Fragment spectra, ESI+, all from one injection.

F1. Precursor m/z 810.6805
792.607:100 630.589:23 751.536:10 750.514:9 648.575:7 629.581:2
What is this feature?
Tentative composition C48H92NO8+. A better scan would help confirm this. Much of the strong signal is not assigned to this ion. Observed at 23.5 min.

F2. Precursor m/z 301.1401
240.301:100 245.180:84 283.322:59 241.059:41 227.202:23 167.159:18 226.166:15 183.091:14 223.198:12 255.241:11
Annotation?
Tentative composition C16H22NaO4+. A better scan would help confirm this. Observed at 23.4 min.

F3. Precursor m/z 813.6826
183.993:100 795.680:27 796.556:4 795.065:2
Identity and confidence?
Tentative composition C47H94N2O6P+. A better scan would help confirm this. Confidence 0.70. Observed at 23.4 min.
Annotated peaks: 183.993: C7H5O4P+•

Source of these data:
Mass spectrometer: LTQ Velos ETD
Study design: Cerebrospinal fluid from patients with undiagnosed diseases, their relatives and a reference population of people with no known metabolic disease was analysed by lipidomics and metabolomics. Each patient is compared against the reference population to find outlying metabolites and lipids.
Method: LC-MS/MS lipidomics, positive mode
Run type: pooled QC
Dataset: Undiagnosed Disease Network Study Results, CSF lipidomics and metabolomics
